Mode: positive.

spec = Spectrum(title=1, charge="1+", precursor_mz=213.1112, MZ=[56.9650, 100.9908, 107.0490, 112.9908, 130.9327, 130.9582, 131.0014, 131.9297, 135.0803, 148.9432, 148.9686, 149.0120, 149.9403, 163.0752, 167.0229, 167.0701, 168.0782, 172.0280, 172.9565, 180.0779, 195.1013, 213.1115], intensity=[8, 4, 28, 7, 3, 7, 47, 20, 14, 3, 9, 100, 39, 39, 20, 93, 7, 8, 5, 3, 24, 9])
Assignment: Ion formula probably C11H17O4+. This ion alone may not settle the call. Much of the strong signal is not assigned to this ion. RT = 210 s

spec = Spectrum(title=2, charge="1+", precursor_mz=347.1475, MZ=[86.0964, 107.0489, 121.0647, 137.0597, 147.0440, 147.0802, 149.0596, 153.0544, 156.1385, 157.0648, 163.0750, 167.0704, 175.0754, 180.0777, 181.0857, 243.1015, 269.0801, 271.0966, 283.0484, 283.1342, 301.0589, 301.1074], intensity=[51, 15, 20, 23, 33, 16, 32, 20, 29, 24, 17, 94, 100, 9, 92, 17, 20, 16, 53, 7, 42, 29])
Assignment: Losses from the precursor: C2H6O to 301.1074. Low-mass fragments fit 167.0704 C9H11O3+, 156.1385 C9H18NO+, 153.0544 C8H9O3+, 137.0597 C8H9O2+, 121.0647 C8H9O+, 107.0489 C7H7O+, 86.0964 C5H12N+. RT = 213 s

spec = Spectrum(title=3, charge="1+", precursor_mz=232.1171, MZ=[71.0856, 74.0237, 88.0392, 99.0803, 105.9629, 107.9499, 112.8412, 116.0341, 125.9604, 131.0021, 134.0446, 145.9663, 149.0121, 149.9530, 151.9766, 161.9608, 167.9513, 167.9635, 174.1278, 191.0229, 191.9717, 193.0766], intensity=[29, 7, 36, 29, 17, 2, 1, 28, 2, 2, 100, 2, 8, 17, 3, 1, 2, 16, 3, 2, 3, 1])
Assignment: [M+H]+ of C10H17NO5; a weak lead is Asp-C6:0, CCCCCC(=O)NC(CC(=O)O)C(=O)O or something close to it. Likely class: Carboxylic acids and derivatives. RT = 213 s.
Candidates for C10H17NO5 [M+H]+, with the chance of each: 0.23 Asp-C6:0, CCCCCC(=O)NC(CC(=O)O)C(=O)O; 0.77 other
Peak assignments: m/z 134.0446 C4H8NO4+ (C6H10O lost); m/z 116.0341 C4H6NO3+; m/z 99.0803 C6H11O+; m/z 88.0392 C3H6NO2+; m/z 74.0237 C2H4NO2+; m/z 71.0856 C5H11+

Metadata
Species: Varecia variegata
MS platform: Q Exactive
Method: LC-MS/MS, Q Exactive, DDA
Material: feces
Extract: 50% methanol
Dataset: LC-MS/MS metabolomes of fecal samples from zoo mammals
